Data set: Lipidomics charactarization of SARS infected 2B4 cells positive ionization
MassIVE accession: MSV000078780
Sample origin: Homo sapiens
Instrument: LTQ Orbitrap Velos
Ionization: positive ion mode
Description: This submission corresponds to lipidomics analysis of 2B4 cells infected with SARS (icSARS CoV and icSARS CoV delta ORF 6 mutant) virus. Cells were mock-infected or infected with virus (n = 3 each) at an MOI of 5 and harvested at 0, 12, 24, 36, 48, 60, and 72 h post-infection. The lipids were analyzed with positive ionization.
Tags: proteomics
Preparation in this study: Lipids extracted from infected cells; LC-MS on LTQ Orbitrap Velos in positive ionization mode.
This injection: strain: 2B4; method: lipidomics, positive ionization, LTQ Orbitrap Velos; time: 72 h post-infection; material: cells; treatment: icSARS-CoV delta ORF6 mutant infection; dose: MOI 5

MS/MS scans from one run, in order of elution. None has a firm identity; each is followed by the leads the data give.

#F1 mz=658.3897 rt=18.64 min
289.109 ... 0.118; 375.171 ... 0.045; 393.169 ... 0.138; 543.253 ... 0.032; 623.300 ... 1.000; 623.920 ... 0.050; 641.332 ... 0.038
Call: Composition C37H56NO9+; not identified further. This scan alone may not settle the call. Some main peaks are unassigned, so the spectrum may be mixed.

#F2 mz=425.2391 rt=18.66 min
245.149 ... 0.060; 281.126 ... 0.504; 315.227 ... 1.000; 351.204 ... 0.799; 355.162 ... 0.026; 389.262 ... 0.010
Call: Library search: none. Formula candidates: C25H33N2O4+, score 0.13.

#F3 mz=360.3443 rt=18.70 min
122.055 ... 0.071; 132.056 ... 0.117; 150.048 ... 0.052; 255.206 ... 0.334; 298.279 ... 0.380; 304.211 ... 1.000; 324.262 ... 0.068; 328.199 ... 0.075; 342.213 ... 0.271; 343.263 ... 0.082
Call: Ion formula probably C21H46NO3+. This scan alone may not settle the call.

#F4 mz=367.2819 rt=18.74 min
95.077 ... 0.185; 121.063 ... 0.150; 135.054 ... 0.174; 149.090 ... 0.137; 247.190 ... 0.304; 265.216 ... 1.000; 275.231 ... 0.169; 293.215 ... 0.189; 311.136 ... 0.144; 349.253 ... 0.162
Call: Ion formula probably C22H39O4+. This scan alone may not settle the call.

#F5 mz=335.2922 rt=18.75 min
95.085 ... 0.251 C7H11+; 109.100 ... 0.192 C8H13+; 121.100 ... 0.046 C9H13+; 123.116 ... 0.189 C9H15+; 137.131 ... 0.071 C10H17+; 141.126 ... 0.045 C9H17O+; 161.132 ... 0.063 C12H17+; 286.300 ... 0.044; 317.282 ... 0.171 C22H37O+; 335.292 ... 1.000 C22H39O2+ precursor
Call: Ion C22H39O2+, likely [M+H]+ of C22H38O2; structure open. Likely class: Fatty Acyls. Estimated probability 0.85.

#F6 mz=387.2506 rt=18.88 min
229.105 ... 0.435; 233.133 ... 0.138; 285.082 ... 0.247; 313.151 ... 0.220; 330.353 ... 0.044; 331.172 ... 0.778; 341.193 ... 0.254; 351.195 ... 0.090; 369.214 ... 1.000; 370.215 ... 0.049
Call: Ion formula probably C24H35O4+. This scan alone may not settle the call. Some main peaks are unassigned, so the spectrum may be mixed.

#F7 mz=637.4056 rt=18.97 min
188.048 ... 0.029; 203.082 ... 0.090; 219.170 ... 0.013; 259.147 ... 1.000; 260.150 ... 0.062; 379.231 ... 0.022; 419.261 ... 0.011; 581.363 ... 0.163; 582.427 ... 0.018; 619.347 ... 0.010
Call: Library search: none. Formula candidates: C32H62O10P+, score 0.21.

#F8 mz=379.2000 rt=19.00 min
219.173 ... 0.047; 267.040 ... 0.009; 315.227 ... 0.045 C19H32NaO2+; 323.104 ... 0.008; 323.182 ... 0.026; 343.222 ... 0.235 C20H32NaO3+; 351.203 ... 0.088 C19H33ClNaO2+; 379.198 ... 1.000 C20H33ClNaO3+ precursor
Call: Ion formula probably C20H33ClNaO3+. Estimated probability 0.57.

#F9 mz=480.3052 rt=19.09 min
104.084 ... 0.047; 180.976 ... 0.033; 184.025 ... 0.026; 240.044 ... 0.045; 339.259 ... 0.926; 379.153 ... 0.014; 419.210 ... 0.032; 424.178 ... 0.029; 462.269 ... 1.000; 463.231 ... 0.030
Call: Composition C23H47NO7P+; not identified further. Likely class: Glycerophospholipids. This scan alone may not settle the call. Estimated probability 0.98.

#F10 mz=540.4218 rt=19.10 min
104.070 ... 0.123 C4H10NO2+; 109.101 ... 0.085 C8H13+; 139.075 ... 0.088 C8H11O2+; 149.132 ... 0.083 C11H17+; 151.147 ... 0.097 C11H19+; 195.137 ... 1.000 C12H19O2+; 225.111 ... 0.103 C12H17O4+; 281.173 ... 0.255 C16H25O4+; 358.220 ... 0.300 C18H32NO6+; 540.423 ... 0.663 C31H58NO6+ precursor
Call: Ion formula probably C31H58NO6+. Estimated probability 0.67.

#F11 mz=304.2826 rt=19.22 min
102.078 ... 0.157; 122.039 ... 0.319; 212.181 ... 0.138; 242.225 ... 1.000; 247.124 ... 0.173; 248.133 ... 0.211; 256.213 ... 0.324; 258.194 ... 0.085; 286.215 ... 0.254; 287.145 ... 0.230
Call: Composition C17H38NO3+; not identified further. This scan alone may not settle the call.

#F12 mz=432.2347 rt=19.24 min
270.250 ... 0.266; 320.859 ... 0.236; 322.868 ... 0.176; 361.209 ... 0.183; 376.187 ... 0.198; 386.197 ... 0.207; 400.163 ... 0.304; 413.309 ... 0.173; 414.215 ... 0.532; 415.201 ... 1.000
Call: Ion formula probably C24H34NO6+. This scan alone may not settle the call.

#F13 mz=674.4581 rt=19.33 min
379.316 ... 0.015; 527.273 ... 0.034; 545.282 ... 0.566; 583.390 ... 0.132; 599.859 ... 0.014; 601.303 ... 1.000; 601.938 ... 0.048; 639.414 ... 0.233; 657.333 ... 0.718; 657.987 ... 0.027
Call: Ion formula probably C39H64NO8+. This scan alone may not settle the call. Some main peaks are unassigned, so the spectrum may be mixed.

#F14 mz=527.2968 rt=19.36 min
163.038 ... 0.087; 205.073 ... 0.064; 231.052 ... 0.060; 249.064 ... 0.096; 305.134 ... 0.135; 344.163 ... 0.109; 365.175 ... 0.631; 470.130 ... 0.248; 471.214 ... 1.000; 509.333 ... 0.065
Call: Ion formula probably C31H43O7+. This scan alone may not settle the call.

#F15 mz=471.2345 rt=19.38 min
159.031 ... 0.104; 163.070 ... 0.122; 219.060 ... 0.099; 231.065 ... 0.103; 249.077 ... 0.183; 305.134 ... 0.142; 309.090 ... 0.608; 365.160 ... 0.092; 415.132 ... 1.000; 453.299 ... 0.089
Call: Composition C27H35O7+; not identified further. This scan alone may not settle the call. Some main peaks are unassigned, so the spectrum may be mixed.
